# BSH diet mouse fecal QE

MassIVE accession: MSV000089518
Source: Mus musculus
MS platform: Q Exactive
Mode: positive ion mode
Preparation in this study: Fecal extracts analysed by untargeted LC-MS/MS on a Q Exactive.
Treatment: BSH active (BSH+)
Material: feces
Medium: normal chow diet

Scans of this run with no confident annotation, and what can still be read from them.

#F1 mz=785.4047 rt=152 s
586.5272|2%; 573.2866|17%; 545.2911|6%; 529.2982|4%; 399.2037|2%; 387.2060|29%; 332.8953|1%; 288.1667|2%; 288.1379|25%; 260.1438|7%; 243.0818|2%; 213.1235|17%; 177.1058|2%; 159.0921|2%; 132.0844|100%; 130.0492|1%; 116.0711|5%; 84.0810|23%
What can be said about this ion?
C38H57N8O8S+; most likely C38H56N8O8S as [M+H]+. No structure assigned. Confidence 0.77.
Candidates for C38H56N8O8S [M+H]+, with the chance of each: CSCCC(C(=O)NC(CCC(N)=O)C(=O)NC(C(=O)NC(Cc1c[nH]c2ccccc12)C(=O)N1CCCC1C(=O)N1CCCC1C(=O)O)C(C)C)N(C)C (in silico): 0.10 | something else: 0.90
Peaks: 84.0810 C5H10N+ | 116.0711 C5H10NO2+ | 132.0844 C6H14NS+

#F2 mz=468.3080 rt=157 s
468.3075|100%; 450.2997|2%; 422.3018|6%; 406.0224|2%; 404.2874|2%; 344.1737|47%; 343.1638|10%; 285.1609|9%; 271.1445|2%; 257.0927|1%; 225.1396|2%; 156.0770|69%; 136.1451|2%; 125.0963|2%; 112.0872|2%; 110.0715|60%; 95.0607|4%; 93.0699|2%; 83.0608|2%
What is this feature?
C24H42N3O6+; most likely C24H41N3O6 as [M+H]+. No structure assigned. Class: Carboxylic acids and derivatives. A better scan would help confirm this. Confidence 0.83.
Peaks: 95.0607 C5H7N2+ | 110.0715 C5H8N3+ | 156.0770 C6H10N3O2+ | 422.3018 C23H40N3O4+ loss of CH2O2 | 468.3075 C24H42N3O6+ precursor

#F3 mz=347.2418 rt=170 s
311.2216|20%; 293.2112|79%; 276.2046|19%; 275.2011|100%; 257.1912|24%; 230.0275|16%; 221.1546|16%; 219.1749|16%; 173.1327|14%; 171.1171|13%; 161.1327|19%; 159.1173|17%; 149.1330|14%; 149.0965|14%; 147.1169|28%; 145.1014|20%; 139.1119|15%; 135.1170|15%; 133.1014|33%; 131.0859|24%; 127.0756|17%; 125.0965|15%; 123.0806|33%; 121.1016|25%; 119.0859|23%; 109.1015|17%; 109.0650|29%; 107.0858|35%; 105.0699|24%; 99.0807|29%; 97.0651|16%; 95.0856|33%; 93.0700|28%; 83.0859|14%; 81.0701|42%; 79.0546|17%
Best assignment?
C18H35O6+; most likely C18H34O6 as [M+H]+. No structure assigned. Class: Fatty Acyls. Confidence 0.94.
Candidates for C18H34O6 [M+H]+, with the chance of each: Phloionic acid, O=C(O)CCCCCCCC(O)C(O)CCCCCCCC(=O)O: 0.30 | something else: 0.70
Peaks: 79.0546 C6H7+ | 81.0701 C6H9+ | 83.0859 C6H11+ | 93.0700 C7H9+ | 95.0856 C7H11+ | 97.0651 C6H9O+ | 99.0807 C6H11O+ | 105.0699 C8H9+ | 107.0858 C8H11+ | 109.0650 C7H9O+ | 109.1015 C8H13+ | 119.0859 C9H11+ | 121.1016 C9H13+ | 123.0806 C8H11O+ | 125.0965 C8H13O+ | 127.0756 C7H11O2+ | 131.0859 C10H11+ | 133.1014 C10H13+ | 135.1170 C10H15+ | 139.1119 C9H15O+ | 145.1014 C11H13+ | 147.1169 C11H15+ | 149.0965 C10H13O+ | 149.1330 C11H17+ | 159.1173 C12H15+ | 161.1327 C12H17+ | 171.1171 C13H15+ | 173.1327 C13H17+ | 219.1749 C15H23O+ | 257.1912 C18H25O+ loss of H10O5 | 275.2011 C18H27O2+ loss of H8O4 | 293.2112 C18H29O3+ loss of 3 H2O | 311.2216 C18H31O4+ loss of 2 H2O

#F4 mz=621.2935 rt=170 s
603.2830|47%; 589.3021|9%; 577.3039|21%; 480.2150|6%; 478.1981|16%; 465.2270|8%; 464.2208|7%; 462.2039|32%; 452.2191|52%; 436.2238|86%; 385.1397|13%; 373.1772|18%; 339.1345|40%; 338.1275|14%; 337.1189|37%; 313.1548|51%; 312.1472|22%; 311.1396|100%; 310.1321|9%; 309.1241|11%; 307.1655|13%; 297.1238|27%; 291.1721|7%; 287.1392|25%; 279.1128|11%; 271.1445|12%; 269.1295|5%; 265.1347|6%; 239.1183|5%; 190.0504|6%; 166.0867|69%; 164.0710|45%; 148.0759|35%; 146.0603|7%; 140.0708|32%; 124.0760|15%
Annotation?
Best ion formula, uncertain: C33H41N4O8+. Confidence 0.71.
Peaks: 124.0760 C7H10NO+ | 140.0708 C7H10NO2+ | 146.0603 C9H8NO+ | 148.0759 C9H10NO+ | 164.0710 C9H10NO2+ | 166.0867 C9H12NO2+ | 190.0504 C10H8NO3+ | 239.1183 C15H15N2O+ | 265.1347 C17H17N2O+ | 269.1295 C16H17N2O2+ | 271.1445 C16H19N2O2+ | 279.1128 C17H15N2O2+ | 287.1392 C16H19N2O3+ | 291.1721 C16H23N2O3+ | 297.1238 C17H17N2O3+ | 307.1655 C16H23N2O4+ | 309.1241 C18H17N2O3+ | 311.1396 C18H19N2O3+ | 312.1472 C18H20N2O3+• | 313.1548 C18H21N2O3+ | 337.1189 C19H17N2O4+ | 338.1275 C19H18N2O4+• | 339.1345 C19H19N2O4+ | 373.1772 C20H25N2O5+ | 385.1397 C20H21N2O6+ | 436.2238 C25H30N3O4+ | 452.2191 C25H30N3O5+ | 462.2039 C26H28N3O5+ | 465.2270 C28H33O6+ | 478.1981 C26H28N3O6+ | 577.3039 C32H41N4O6+ loss of CO2 | 603.2830 C33H39N4O7+ loss of H2O

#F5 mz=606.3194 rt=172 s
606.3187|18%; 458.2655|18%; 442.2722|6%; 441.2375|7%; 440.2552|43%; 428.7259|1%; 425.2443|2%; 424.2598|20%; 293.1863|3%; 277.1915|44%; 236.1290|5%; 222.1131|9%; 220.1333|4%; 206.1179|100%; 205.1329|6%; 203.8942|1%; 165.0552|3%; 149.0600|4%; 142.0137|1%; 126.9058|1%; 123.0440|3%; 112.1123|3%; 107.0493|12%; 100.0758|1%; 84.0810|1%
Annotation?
Best ion formula, uncertain: C34H44N3O7+. Confidence 0.62.
Candidates for C34H43N3O7 [M+H]+, with the chance of each: O=C(CCc1ccc(O)cc1)NCCCCN(CCCNC(=O)CCc1ccc(O)cc1)C(=O)CCc1ccc(O)c(O)c1 (in silico): 0.06 | O=C(CCc1ccc(O)c(O)c1)NCCCCN(CCCNC(=O)CCc1ccc(O)cc1)C(=O)CCc1ccc(O)cc1 (in silico): 0.04 | something else: 0.90
Peaks: 107.0493 C7H7O+ | 205.1329 C12H17N2O+ | 206.1179 C12H16NO2+ | 220.1333 C13H18NO2+ | 222.1131 C12H16NO3+ | 236.1290 C13H18NO3+ | 277.1915 C16H25N2O2+ | 424.2598 C25H34N3O3+ | 440.2552 C25H34N3O4+ | 441.2375 C25H33N2O5+ | 458.2655 C25H36N3O5+ | 606.3187 C34H44N3O7+ precursor

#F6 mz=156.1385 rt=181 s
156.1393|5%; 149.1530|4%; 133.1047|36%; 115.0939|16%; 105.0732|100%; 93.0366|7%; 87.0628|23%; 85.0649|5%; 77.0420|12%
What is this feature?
The ion is C9H18NO+. Possibly formed in the source. Much of the strong signal is not assigned to this ion.

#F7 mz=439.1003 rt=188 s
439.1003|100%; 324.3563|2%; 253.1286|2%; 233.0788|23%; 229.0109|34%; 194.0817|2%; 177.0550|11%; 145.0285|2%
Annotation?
C21H20NaO9+; most likely C21H20O9 as [M+Na]+. No structure assigned. Confidence 0.86.
Candidates for C21H20O9 [M+Na]+, with the chance of each: Cleomiscosin C, COc1cc(C2Oc3c(OC)cc4ccc(=O)oc4c3OC2CO)cc(OC)c1O: 0.22 | Aleuritin, COc1cc(C2Oc3c(OC)cc4oc(=O)ccc4c3OC2CO)cc(OC)c1O: 0.11 | COc1cc2ccc(=O)oc2c2c1OC(CO)C(c1ccc(O)c(OC)c1OC)O2: 0.10 | COc1cc(C2Oc3c(c(CO)cc4ccc(=O)oc34)OC2CO)cc(CO)c1O: 0.06 | COc1cc(O)c(C2Oc3c(OC)cc4ccc(=O)oc4c3OC2CO)cc1OC (in silico): 0.03 | something else: 0.48
Peaks: 145.0285 C9H5O2+ | 177.0550 C10H9O3+ | 229.0109 C10H6NaO5+ | 233.0788 C11H14NaO4+ | 439.1003 C21H20NaO9+ precursor

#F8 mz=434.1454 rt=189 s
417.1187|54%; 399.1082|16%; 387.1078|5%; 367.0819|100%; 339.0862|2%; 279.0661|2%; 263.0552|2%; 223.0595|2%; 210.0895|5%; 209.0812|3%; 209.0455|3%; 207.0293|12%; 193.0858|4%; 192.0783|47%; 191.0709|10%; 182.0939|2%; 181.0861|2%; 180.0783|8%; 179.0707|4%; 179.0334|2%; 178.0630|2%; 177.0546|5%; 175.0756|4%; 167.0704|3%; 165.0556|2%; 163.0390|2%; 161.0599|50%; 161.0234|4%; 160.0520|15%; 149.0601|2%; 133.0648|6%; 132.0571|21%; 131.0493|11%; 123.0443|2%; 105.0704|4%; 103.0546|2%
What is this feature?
[M+NH4]+ of C21H20O9; a weak lead is Cleomiscosin C, COc1cc(C2Oc3c(OC)cc4ccc(=O)oc4c3OC2CO)cc(OC)c1O or something close to it. Class: Coumarinolignans. Confidence 0.52.
Candidates for C21H20O9 [M+NH4]+, with the chance of each: Cleomiscosin C, COc1cc(C2Oc3c(OC)cc4ccc(=O)oc4c3OC2CO)cc(OC)c1O: 0.12 | something else: 0.88
Peaks: 131.0493 C9H7O+ | 132.0571 C9H8O+• | 133.0648 C9H9O+ | 160.0520 C10H8O2+• | 161.0234 C9H5O3+ | 161.0599 C10H9O2+ | 177.0546 C10H9O3+ | 191.0709 C11H11O3+ | 192.0783 C11H12O3+• | 207.0293 C10H7O5+ | 367.0819 C20H15O7+ loss of CH9NO2 | 387.1078 C20H19O8+ loss of CH5NO | 399.1082 C21H19O8+ loss of H2O + NH3 | 417.1187 C21H21O9+ loss of NH3

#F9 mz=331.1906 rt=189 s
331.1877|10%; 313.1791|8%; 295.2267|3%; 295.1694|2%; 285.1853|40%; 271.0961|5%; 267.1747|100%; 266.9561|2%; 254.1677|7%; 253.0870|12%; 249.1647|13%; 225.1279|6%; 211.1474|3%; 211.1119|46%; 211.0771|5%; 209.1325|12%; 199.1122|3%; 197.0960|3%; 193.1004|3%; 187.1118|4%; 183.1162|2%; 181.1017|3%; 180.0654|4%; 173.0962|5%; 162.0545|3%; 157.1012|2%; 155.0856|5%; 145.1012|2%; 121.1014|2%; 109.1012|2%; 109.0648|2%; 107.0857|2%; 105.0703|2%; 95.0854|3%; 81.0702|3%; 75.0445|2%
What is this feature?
[M+H]+ of C20H26O4; a weak lead is 15-Hydroxy-7-oxodehydroabietic acid, CC(C)(O)c1ccc2c(c1)C(=O)CC1C(C)(C(=O)O)CCCC21C or something close to it. Class: Prenol lipids. Confidence 0.65.
Candidates for C20H26O4 [M+H]+, with the chance of each: 15-Hydroxy-7-oxodehydroabietic acid, CC(C)(O)c1ccc2c(c1)C(=O)CC1C(C)(C(=O)O)CCCC21C: 0.24 | C=C(CO)c1ccc2c(c1)C(O)CC1C(C)(C(=O)O)CCCC21C: 0.12 | something else: 0.64
Peaks: 155.0856 C12H11+ | 173.0962 C12H13O+ | 187.1118 C13H15O+ | 209.1325 C16H17+ | 211.1119 C15H15O+ | 225.1279 C16H17O+ | 249.1647 C19H21+ loss of CH6O4 | 267.1747 C19H23O+ loss of CH2O2 + H2O | 285.1853 C19H25O2+ loss of CH2O2 | 313.1791 C20H25O3+ loss of H2O | 331.1877 C20H27O4+ precursor

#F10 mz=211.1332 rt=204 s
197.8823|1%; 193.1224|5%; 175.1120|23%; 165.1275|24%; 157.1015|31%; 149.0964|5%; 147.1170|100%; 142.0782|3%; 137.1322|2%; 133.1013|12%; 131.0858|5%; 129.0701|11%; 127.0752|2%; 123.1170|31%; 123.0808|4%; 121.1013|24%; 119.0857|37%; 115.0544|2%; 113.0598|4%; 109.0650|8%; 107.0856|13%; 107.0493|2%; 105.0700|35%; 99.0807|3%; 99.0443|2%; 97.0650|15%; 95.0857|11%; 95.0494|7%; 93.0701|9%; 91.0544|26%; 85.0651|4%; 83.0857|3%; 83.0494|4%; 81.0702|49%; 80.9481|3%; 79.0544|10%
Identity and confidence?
Tentatively the lipid FA 12:2;O2 (C12H20O4, [M+H-H2O]+). Confidence 0.50.
Peaks: 79.0544 C6H7+ | 81.0702 C6H9+ | 83.0494 C5H7O+ | 91.0544 C7H7+ | 93.0701 C7H9+ | 95.0494 C6H7O+ | 95.0857 C7H11+ | 97.0650 C6H9O+ | 105.0700 C8H9+ | 107.0856 C8H11+ | 109.0650 C7H9O+ | 119.0857 C9H11+ loss of C3H8O3 | 121.1013 C9H13+ loss of C3H6O3 | 123.1170 C9H15+ loss of C3H4O3 | 129.0701 C10H9+ loss of C2H10O3 | 131.0858 C10H11+ loss of C2H8O3 | 133.1013 C10H13+ loss of C2H6O3 | 147.1170 C11H15+ loss of CH2O2 + H2O | 149.0964 C10H13O+ loss of C2H6O2 | 157.1015 C12H13+ loss of 3 H2O | 165.1275 C11H17O+ loss of CH2O2 | 175.1120 C12H15O+ loss of 2 H2O | 193.1224 C12H17O2+ loss of H2O

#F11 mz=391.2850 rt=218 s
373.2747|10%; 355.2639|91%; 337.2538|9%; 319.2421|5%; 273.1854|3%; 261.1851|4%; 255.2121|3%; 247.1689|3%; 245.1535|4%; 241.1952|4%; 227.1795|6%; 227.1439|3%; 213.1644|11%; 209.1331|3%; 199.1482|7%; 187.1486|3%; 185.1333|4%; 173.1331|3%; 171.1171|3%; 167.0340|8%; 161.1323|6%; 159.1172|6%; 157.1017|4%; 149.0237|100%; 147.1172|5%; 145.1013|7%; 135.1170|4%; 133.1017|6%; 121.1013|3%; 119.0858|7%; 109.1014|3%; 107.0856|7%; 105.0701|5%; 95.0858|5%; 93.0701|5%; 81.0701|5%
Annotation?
Likely 12-Ketolithocholic acid, CC(CCC(=O)O)C1CCC2C3CCC4CC(O)CCC4(C)C3CC(=O)C12C or a close isomer (C24H38O4, [M+H]+). Class: Steroids and steroid derivatives. Confidence 0.75.
Candidates for C24H38O4 [M+H]+, with the chance of each: 12-Ketolithocholic acid, CC(CCC(=O)O)C1CCC2C3CCC4CC(O)CCC4(C)C3CC(=O)C12C: 0.28 | 3beta-Hydroxy-11-oxo-5beta-cholan-24-oic Acid, CC(CCC(=O)O)C1CCC2C3CCC4CC(O)CCC4(C)C3C(=O)CC12C: 0.12 | 3alpha,7beta-Dihydroxy-5beta-chol-22-en-24-oic Acid, CC(C=CC(=O)O)C1CCC2C3C(O)CC4CC(O)CCC4(C)C3CCC12C: 0.06 | 7beta-Hydroxy-12-oxo-5beta-cholan-24-oic Acid, CC(CCC(=O)O)C1CCC2C3C(O)CC4CCCCC4(C)C3CC(=O)C12C: 0.05 | something else: 0.49
Peaks: 81.0701 C6H9+ | 93.0701 C7H9+ | 95.0858 C7H11+ | 105.0701 C8H9+ | 107.0856 C8H11+ | 119.0858 C9H11+ | 133.1017 C10H13+ | 135.1170 C10H15+ | 145.1013 C11H13+ | 147.1172 C11H15+ | 149.0237 C8H5O3+ | 159.1172 C12H15+ | 161.1323 C12H17+ | 167.0340 C8H7O4+ | 185.1333 C14H17+ | 199.1482 C15H19+ | 213.1644 C16H21+ | 227.1795 C17H23+ | 245.1535 C16H21O2+ | 319.2421 C24H31+ loss of H8O4 | 337.2538 C24H33O+ loss of 3 H2O | 355.2639 C24H35O2+ loss of 2 H2O | 373.2747 C24H37O3+ loss of H2O

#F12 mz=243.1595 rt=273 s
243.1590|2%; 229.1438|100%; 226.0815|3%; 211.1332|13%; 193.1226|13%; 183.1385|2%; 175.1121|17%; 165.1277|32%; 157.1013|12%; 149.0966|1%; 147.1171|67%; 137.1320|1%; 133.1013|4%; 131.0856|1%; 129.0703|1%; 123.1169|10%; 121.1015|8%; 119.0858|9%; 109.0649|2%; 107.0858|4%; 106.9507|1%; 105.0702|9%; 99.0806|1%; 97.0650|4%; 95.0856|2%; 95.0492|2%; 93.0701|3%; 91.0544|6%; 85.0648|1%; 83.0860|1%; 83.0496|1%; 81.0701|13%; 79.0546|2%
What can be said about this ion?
Tentatively the lipid FA 12:2;O2 methyl ester (C13H22O4, [M+H]+). Confidence 0.55.
Peaks: 81.0701 C6H9+ | 91.0544 C7H7+ | 97.0650 C6H9O+ | 105.0702 C8H9+ | 119.0858 C9H11+ | 121.1015 C9H13+ | 123.1169 C9H15+ | 147.1171 C11H15+ loss of C2H8O4 | 157.1013 C12H13+ loss of CH10O4 | 165.1277 C11H17O+ loss of C2H6O3 | 175.1121 C12H15O+ loss of CH8O3 | 193.1226 C12H17O2+ loss of CH6O2 | 211.1332 C12H19O3+ loss of CH4O | 229.1438 C12H21O4+ loss of CH2 | 243.1590 C13H23O4+ precursor

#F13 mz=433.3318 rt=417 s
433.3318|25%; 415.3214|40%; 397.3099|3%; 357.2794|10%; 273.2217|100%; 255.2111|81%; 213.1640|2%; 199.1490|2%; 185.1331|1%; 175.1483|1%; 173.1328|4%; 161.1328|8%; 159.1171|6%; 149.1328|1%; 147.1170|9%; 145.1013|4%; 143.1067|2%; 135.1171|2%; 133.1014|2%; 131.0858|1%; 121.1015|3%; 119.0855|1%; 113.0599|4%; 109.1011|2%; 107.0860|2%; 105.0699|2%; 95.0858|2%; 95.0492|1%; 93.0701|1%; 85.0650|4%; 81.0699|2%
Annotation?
[M+H]+ of C27H44O4; a weak lead is Barbourgenin, CC1C2C(CC3C4CCC5CC(O)CCC5(C)C4CCC32C)OC12CCC(CO)CO2 or something close to it. Confidence 0.51.
Candidates for C27H44O4 [M+H]+, with the chance of each: Barbourgenin, CC1C2C(CC3C4CCC5CC(O)CCC5(C)C4CCC32C)OC12CCC(CO)CO2: 0.05 | CC1C2C(CC3C4CCC5CC(O)CCC5(C)C4CCC32C)OC12CCC(C)(O)CO2: 0.05 | CC1COC2(OC3CC4C5CCC6CC(O)CCC6(C)C5CCC4(C)C3C2C)C(O)C1: 0.04 | CC1COC(C2(O)OC3CC4C5CCC6CC(O)CCC6(C)C5CCC4(C)C3C2C)C1: 0.03 | something else: 0.83
Peaks: 85.0650 C5H9O+ | 145.1013 C11H13+ | 147.1170 C11H15+ | 159.1171 C12H15+ | 161.1328 C12H17+ | 173.1328 C13H17+ | 255.2111 C19H27+ | 273.2217 C19H29O+ | 357.2794 C24H37O2+ loss of C3H8O2 | 415.3214 C27H43O3+ loss of H2O | 433.3318 C27H45O4+ precursor

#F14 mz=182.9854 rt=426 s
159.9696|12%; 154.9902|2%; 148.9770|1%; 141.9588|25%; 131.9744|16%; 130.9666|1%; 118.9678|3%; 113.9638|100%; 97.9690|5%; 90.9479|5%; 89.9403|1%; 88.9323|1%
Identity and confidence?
Reads as inorganic or metal-containing ion. Confidence 0.80.

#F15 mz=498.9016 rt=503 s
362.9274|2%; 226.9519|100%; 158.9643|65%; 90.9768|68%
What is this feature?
Reads as salt cluster ion (C7H3O10F6Na6+). Confidence 0.96.

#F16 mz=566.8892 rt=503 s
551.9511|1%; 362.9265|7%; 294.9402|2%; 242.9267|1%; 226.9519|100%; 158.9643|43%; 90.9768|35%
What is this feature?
Reads as inorganic or metal-containing ion. Confidence 0.80.
